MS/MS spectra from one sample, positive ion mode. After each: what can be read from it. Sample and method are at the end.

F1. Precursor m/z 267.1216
strong (>30%): 113.059 [C6H9O2+] 119.049 [C8H7O+] 120.052 207.138 267.123 [precursor]
medium (5-30%): 103.041 137.060 [C8H9O2+] 249.039 249.111 [C14H17O4+ (H2O lost)] 251.180
-> Ion formula probably C14H19O5+. Confidence 0.61. It comes off at 5.1 min.

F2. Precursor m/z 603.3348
strong (>30%): 227.127 [C12H19O4+] 397.222 [C21H33O7+] 415.232 [C21H35O8+] 567.311 585.324 [C30H49O11+ (H2O lost)]
medium (5-30%): 171.099 189.109 228.129 398.231 [C21H34O7+•] 416.237
-> Ion formula probably C30H51O12+. It comes off at 5.3 min.

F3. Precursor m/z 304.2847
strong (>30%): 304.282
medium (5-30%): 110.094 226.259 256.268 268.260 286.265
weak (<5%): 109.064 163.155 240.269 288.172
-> Composition C17H38NO3+; not identified further. This scan alone may not settle the call. It comes off at 5.1 min.

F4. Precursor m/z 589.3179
strong (>30%): 189.114 213.112 [C11H17O4+] 227.128 [C12H19O4+] 383.209 [C20H31O7+] 401.218 [C20H33O8+] 415.234 [C21H35O8+] 571.310 [C29H47O11+ (H2O lost)]
medium (5-30%): 397.218 416.235 553.298 [C29H45O10+ (2 H2O lost)]
-> Ion formula probably C29H49O12+. It comes off at 5.1 min.

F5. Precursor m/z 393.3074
strong (>30%): 393.310 [precursor]
medium (5-30%): 245.080 268.261 [C17H34NO+] 290.249 [C19H32NO+] 335.307 [C21H39N2O+ (H3NaO2 lost)]
weak (<5%): 86.097 [C5H12N+] 220.167 [C12H23NNaO+] 270.271 292.267 370.213
-> Ion formula probably C21H42N2NaO3+. This ion alone may not settle the call. Confidence 0.87. It comes off at 5.3 min.

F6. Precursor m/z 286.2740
strong (>30%): 268.263 [C17H34NO+ (H2O lost)]
medium (5-30%): 97.101 [C7H13+] 198.190 238.252 [C16H32N+ (CH4O2 lost)] 269.267 286.272 [precursor]
weak (<5%): 230.079 231.173 238.275 251.256
-> C17H36NO2+; most likely C17H35NO2 as [M+H]+. No structure assigned. This scan alone may not settle the call. Confidence 0.77. It comes off at 5.2 min.

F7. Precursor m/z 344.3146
strong (>30%): 308.293 [C20H38NO+ (2 H2O lost)] 326.307 [C20H40NO2+ (H2O lost)] 344.317 [precursor]
medium (5-30%): 240.227 243.258 278.281 279.283 291.276 306.278 309.297
-> C20H42NO3+; most likely C20H41NO3 as [M+H]+. No structure assigned. This scan alone may not settle the call. Confidence 0.75. It comes off at 5.4 min.

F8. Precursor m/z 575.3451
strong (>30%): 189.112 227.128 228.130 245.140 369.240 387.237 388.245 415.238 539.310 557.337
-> Composition C29H51O11+; not identified further. This scan alone may not settle the call. It comes off at 5.2 min.

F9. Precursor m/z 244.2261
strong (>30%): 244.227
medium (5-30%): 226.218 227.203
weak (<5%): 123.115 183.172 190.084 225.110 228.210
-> Composition C14H30NO2+; not identified further. This scan alone may not settle the call. It comes off at 5.4 min.

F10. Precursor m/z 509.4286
strong (>30%): 266.209 [C14H29NNaO2+]
medium (5-30%): 176.917 205.031 221.133 249.134 267.216 351.242 382.158 425.159 507.342
-> [2M+Na]+ of C14H29NO2; a weak lead is N-lauroylethanolamine, CCCCCCCCCCCC(=O)NCCO or something close to it. This ion alone may not settle the call. Confidence 0.53. It comes off at 5.4 min.

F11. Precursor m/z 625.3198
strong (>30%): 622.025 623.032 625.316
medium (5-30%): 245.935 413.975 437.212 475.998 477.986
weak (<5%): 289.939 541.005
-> Ion formula probably C30H50NaO12+. This scan alone may not settle the call. It comes off at 5.3 min.

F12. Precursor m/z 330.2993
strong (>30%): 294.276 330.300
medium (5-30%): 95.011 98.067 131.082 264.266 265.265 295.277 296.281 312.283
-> Ion formula probably C19H40NO3+. This scan alone may not settle the call. It comes off at 5.2 min.

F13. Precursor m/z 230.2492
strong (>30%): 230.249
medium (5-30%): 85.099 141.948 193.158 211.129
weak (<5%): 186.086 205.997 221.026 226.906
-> Ion formula probably C14H32NO+. This scan alone may not settle the call. It comes off at 5.0 min.

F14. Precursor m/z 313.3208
strong (>30%): 268.263 [C17H34NO+ (C2H7N lost)] 313.322 [precursor]
medium (5-30%): 269.267
weak (<5%): 97.106 169.043 193.185 262.005 263.088 291.083 298.204
-> C19H41N2O+; most likely C19H40N2O as [M+H]+. No structure assigned. This scan alone may not settle the call. Confidence 0.77. It comes off at 5.3 min.
Chance of each structure for C19H40N2O [M+H]+: N-[3-(dimethylamino)propyl]tetradecanamide, CCCCCCCCCCCCCC(=O)NCCCN(C)C 0.34; N-[2-(dimethylamino)ethyl]pentadecanamide, CCCCCCCCCCCCCCC(=O)NCCN(C)C 0.08; N-[3-(dimethylamino)propyl]-2-hexyloctanamide, CCCCCCC(CCCCCC)C(=O)NCCCN(C)C 0.03; N-[2-(dimethylamino)ethyl]-N-methyltetradecanamide, CCCCCCCCCCCCCC(=O)N(C)CCN(C)C 0.03; other 0.52

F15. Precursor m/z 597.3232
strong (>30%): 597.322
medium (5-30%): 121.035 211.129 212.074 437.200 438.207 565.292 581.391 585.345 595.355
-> Ion formula probably C29H50NaO11+. This scan alone may not settle the call. It comes off at 5.3 min.

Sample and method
Organism: Homo sapiens
MS platform: maXis
Preparation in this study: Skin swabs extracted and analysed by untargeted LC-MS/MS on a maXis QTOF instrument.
Material: skin swab
Clinical group: psoriasis
Title: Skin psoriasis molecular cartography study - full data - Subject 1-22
Keywords: Skin, Psoriasis
